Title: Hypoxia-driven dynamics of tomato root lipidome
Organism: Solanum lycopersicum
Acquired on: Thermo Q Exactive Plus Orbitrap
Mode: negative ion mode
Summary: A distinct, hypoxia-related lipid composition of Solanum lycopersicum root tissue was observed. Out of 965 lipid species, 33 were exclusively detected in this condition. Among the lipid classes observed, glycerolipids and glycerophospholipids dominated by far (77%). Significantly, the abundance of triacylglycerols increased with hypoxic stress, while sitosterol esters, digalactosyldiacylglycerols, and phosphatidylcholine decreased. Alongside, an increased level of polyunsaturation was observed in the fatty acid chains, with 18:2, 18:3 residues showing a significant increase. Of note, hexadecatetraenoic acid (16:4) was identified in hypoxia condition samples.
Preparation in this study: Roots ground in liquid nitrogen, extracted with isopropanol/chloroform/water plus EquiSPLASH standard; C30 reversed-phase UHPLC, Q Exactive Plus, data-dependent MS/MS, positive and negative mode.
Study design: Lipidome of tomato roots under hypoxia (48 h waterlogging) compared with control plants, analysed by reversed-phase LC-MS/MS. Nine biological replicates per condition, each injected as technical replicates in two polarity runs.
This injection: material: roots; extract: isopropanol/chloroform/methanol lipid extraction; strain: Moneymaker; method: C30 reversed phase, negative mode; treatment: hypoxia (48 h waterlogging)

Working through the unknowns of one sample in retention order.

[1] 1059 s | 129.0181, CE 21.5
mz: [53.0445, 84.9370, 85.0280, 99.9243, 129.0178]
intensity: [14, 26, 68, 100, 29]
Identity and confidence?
Likely inorganic or metal-containing ion. This scan alone may not settle the call. The spectrum may be mixed.

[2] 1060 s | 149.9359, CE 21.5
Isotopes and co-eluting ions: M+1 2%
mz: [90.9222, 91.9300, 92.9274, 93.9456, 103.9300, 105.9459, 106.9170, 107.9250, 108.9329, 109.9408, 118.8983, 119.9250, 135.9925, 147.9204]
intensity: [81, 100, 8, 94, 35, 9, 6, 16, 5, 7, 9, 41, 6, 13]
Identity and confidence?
Likely inorganic or metal-containing ion.

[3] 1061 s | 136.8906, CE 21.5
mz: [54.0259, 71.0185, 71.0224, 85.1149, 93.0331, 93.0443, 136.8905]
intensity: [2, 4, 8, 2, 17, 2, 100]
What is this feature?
Likely inorganic or metal-containing ion. This scan alone may not settle the call.

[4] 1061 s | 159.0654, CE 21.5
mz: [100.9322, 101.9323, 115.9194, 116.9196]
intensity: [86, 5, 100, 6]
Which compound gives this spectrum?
Likely inorganic or metal-containing ion. The spectrum may be mixed.

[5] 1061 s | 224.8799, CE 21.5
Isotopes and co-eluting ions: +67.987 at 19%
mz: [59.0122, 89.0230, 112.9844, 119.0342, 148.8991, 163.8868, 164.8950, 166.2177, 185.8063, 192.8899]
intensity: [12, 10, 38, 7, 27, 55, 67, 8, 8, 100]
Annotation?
Likely inorganic or metal-containing ion.

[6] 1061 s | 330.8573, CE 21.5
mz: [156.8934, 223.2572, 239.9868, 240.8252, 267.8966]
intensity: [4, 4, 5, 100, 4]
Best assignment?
Likely inorganic or metal-containing ion.

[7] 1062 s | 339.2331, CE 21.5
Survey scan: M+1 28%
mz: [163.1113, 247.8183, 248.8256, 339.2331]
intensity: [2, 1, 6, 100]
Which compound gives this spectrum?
Ion formula C23H31O2-; adduct and structure open.

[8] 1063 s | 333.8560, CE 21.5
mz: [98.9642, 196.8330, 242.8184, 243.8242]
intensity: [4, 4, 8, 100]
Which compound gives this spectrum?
Likely inorganic or metal-containing ion. This scan alone may not settle the call.

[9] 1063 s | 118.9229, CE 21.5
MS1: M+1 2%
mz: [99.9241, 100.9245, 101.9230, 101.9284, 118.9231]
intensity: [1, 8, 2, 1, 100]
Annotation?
Likely inorganic or metal-containing ion.

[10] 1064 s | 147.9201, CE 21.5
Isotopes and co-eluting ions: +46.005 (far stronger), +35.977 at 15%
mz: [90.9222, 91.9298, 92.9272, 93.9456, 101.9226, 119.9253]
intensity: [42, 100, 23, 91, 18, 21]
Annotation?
Likely inorganic or metal-containing ion.

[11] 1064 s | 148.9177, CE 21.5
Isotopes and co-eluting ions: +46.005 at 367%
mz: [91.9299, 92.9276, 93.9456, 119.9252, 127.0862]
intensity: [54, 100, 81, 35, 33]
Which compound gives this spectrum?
Likely inorganic or metal-containing ion.

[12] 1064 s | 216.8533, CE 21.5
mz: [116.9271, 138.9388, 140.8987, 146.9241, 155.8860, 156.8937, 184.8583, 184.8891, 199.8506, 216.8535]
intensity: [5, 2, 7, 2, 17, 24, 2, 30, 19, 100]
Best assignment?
Likely inorganic or metal-containing ion. The spectrum may be mixed.

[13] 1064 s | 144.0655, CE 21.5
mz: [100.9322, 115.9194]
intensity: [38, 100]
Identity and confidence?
Likely inorganic or metal-containing ion.

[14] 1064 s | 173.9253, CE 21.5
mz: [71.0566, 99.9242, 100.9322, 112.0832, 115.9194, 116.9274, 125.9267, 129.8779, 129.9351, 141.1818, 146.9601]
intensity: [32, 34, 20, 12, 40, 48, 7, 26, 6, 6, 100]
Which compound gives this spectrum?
Likely inorganic or metal-containing ion.

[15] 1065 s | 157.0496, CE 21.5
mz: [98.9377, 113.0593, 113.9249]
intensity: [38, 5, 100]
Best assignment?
Likely inorganic or metal-containing ion. The spectrum may be mixed.

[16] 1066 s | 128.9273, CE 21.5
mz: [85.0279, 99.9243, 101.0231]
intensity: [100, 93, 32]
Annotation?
Likely inorganic or metal-containing ion. This scan alone may not settle the call. The spectrum may be mixed.

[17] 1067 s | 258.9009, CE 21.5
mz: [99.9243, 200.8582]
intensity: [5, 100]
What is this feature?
Likely inorganic or metal-containing ion. This scan alone may not settle the call.

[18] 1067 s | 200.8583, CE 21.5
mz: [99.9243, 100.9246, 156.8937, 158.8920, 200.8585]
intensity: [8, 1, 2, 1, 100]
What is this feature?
Likely inorganic or metal-containing ion.

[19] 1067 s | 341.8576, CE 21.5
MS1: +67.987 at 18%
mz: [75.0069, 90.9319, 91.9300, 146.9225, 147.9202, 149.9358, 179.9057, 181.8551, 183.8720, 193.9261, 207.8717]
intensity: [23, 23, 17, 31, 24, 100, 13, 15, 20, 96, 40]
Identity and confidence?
Likely inorganic or metal-containing ion.
